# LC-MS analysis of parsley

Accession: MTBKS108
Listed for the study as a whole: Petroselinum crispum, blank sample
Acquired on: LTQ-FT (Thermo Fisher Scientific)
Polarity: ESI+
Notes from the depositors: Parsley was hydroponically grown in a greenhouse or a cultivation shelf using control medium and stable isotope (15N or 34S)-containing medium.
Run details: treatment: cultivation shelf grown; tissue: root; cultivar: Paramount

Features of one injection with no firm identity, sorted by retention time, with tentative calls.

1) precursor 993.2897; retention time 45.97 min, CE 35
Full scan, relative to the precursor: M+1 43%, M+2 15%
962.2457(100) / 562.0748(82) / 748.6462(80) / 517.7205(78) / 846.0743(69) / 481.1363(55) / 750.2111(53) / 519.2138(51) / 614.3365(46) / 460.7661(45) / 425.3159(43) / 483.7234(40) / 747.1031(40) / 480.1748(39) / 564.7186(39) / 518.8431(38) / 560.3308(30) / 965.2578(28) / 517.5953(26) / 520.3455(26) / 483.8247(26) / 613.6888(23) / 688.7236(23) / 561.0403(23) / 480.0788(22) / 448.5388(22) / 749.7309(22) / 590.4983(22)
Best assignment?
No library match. No formula scored well. Mass differences fit C2H4 to 965.2578, CH5N to 962.2457.

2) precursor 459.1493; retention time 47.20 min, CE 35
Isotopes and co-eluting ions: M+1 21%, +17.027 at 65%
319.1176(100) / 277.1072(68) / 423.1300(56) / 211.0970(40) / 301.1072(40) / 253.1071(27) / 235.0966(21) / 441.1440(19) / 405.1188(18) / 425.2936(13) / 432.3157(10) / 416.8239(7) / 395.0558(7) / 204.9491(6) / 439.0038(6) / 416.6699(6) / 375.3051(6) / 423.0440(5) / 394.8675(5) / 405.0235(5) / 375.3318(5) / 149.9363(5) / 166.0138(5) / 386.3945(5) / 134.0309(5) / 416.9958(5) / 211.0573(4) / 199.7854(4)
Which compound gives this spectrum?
Ion formula probably C20H27O12+.
Peaks: 211.0970 = C11H15O4+; 235.0966 = C13H15O4+; 253.1071 = C13H17O5+; 277.1072 = C15H17O5+ (loss of C5H10O7); 301.1072 = C17H17O5+ (loss of C3H10O7); 319.1176 = C17H19O6+ (loss of C3H8O6); 405.1188 = C20H21O9+ (loss of 3 H2O); 423.1300 = C20H23O10+ (loss of 2 H2O)

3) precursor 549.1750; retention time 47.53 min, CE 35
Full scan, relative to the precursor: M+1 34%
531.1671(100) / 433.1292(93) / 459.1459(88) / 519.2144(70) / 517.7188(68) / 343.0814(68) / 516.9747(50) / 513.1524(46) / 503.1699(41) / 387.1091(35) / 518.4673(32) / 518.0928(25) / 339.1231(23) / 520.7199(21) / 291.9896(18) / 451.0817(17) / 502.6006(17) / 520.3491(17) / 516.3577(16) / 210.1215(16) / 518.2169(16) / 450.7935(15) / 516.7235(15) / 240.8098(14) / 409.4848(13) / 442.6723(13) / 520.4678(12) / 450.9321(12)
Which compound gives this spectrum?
Ion formula probably C30H29O10+. Some main peaks are unassigned, so the spectrum may be mixed.

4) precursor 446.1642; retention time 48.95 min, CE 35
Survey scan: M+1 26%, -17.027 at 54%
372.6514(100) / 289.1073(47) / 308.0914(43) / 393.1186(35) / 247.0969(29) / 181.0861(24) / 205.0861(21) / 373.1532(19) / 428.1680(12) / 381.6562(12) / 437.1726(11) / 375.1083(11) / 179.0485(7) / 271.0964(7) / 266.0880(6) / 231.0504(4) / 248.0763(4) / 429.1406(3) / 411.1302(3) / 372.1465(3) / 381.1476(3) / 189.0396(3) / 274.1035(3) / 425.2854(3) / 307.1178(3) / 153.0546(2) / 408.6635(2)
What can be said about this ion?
The ion is C19H28NO11+. A better scan would help confirm this.

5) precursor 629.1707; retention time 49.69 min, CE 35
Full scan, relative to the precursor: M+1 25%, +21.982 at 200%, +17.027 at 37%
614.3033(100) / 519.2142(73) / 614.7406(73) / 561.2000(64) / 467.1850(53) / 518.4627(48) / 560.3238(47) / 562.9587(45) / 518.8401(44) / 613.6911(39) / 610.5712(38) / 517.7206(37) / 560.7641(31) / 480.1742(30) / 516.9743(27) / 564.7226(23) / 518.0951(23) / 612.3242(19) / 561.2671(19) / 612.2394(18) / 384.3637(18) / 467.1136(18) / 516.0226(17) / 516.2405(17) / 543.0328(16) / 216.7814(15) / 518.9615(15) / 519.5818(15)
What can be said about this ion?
Ion formula probably C27H33O17+. Some main peaks are unassigned, so the spectrum may be mixed.

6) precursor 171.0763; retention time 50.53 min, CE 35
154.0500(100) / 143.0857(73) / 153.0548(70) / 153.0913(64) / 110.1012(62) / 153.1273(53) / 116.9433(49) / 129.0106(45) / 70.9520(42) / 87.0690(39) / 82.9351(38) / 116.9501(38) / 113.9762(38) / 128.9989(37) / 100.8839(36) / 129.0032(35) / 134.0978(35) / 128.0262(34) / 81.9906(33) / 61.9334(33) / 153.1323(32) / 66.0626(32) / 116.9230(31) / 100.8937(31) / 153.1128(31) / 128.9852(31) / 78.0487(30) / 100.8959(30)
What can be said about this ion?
Ion formula probably C7H11N2O3+. Some main peaks are unassigned, so the spectrum may be mixed.

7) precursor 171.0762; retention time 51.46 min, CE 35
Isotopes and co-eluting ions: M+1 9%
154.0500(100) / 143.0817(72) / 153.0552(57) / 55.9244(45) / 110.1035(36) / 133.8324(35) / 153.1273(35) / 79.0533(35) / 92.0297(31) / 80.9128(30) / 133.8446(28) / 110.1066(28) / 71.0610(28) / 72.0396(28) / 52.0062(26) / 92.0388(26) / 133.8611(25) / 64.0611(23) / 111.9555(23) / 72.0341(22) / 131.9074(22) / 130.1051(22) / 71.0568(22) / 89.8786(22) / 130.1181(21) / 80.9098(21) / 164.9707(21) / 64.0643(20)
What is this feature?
The ion is C7H11N2O3+. Some main peaks are unassigned, so the spectrum may be mixed.

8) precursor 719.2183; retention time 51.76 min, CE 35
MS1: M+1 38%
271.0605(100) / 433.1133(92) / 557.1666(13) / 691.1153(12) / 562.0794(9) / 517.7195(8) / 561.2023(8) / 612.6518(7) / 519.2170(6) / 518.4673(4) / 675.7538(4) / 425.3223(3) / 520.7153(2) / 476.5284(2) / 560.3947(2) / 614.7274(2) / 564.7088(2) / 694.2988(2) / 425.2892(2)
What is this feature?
Ion formula probably C34H39O17+. Class: Flavonoids.
Peaks: 271.0605 = C15H11O5+; 433.1133 = C21H21O10+; 557.1666 = C28H29O12+ (loss of C6H10O5)

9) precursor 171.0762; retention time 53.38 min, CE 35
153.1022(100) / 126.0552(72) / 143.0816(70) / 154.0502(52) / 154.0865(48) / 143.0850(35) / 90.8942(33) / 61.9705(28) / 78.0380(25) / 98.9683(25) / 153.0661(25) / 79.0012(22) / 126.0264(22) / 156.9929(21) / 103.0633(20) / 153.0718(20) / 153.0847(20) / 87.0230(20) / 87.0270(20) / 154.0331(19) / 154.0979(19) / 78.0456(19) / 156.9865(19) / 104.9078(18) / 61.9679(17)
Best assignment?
Ion formula probably C7H11N2O3+. Some main peaks are unassigned, so the spectrum may be mixed.

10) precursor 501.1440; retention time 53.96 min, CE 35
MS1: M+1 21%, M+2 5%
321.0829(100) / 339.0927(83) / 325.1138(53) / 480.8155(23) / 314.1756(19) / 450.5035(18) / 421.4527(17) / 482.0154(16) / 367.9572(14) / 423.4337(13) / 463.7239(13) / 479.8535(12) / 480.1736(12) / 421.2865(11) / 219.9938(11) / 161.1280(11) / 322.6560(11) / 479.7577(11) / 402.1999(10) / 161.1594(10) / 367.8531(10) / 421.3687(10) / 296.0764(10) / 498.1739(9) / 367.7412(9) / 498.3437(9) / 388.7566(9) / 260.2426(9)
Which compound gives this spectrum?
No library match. Formula candidates: C23H25N4O7S+ (42% of fragment height). Mass differences fit C6H10O5 to 339.0927, C6H8O6 to 325.1138.

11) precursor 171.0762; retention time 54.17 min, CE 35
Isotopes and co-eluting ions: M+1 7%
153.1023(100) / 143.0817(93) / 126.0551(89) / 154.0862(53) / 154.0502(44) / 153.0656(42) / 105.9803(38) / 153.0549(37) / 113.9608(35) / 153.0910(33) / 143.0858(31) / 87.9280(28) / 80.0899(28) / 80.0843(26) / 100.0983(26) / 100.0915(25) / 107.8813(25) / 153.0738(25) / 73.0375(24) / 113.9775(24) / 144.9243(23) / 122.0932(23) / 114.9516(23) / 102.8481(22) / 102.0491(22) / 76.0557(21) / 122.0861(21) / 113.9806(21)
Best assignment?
Ion formula probably C7H11N2O3+. Some main peaks are unassigned, so the spectrum may be mixed.

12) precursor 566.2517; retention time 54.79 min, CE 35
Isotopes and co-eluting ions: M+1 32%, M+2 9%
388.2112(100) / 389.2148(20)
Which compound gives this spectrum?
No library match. Formula candidates: C35H36NO6+ (95% of fragment height); C33H37NNaO6+ (100% of fragment height); C27H40N3O8S+ (100% of fragment height).

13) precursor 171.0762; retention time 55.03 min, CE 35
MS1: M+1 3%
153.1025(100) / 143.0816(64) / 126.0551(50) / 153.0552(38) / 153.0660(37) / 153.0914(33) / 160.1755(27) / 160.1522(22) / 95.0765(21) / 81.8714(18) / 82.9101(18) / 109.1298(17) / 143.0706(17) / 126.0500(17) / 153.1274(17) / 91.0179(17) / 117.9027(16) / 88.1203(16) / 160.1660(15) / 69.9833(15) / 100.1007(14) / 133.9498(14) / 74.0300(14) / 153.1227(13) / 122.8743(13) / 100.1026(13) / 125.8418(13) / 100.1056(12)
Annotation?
Ion formula probably C7H11N2O3+. Some main peaks are unassigned, so the spectrum may be mixed.

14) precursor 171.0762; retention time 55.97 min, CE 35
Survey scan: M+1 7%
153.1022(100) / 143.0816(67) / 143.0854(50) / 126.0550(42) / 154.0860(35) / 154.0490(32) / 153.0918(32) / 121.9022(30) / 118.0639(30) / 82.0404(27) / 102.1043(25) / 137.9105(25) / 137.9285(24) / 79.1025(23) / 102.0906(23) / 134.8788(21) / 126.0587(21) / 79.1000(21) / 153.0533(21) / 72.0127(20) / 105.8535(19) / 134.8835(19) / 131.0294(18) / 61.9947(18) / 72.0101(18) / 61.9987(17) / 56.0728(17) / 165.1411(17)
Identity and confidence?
Ion formula probably C7H11N2O3+. Some main peaks are unassigned, so the spectrum may be mixed.

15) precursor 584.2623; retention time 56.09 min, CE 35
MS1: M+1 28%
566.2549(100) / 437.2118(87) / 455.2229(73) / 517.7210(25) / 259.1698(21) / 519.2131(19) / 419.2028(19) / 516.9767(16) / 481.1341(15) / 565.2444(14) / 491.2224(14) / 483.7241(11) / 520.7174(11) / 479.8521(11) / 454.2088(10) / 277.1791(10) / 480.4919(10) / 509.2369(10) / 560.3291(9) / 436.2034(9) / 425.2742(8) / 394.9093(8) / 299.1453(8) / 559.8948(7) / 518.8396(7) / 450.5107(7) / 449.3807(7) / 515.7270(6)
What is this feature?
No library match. Formula candidates: C36H39FNO3S+ (68% of fragment height); C23H48NNaO10PS+ (68% of fragment height).

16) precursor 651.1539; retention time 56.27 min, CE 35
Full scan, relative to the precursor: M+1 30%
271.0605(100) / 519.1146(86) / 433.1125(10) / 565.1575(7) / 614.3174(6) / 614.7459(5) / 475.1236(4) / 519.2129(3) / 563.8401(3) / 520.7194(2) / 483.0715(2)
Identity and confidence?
C29H31O17+; most likely C29H30O17 as [M+H]+. No structure assigned.
Peaks: 271.0605 = C15H11O5+; 433.1125 = C21H21O10+; 475.1236 = C23H23O11+ (loss of C6H8O6); 519.1146 = C24H23O13+ (loss of C5H8O4); 565.1575 = C26H29O14+ (loss of C3H2O3)

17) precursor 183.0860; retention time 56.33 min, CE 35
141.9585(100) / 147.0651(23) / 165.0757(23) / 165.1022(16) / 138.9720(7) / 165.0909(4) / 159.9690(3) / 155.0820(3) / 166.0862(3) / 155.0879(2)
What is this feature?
The ion is C6H15O6+. Some main peaks are unassigned, so the spectrum may be mixed.

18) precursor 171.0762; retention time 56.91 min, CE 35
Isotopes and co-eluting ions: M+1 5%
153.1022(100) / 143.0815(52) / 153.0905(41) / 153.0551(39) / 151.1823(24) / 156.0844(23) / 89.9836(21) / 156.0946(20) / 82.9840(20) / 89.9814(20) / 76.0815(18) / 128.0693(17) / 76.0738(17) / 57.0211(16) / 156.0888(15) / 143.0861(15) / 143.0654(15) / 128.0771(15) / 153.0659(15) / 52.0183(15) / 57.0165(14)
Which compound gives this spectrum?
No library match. No formula scored well. Mass differences fit H2O to 153.0659, CO to 143.0815, HNCO to 128.0693.

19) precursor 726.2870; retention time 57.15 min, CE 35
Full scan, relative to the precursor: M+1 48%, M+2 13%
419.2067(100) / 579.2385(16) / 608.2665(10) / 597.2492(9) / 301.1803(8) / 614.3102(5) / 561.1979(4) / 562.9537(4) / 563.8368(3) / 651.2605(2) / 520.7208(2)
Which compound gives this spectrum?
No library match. Formula candidates: C39H45NNaO11+ (78% of fragment height).
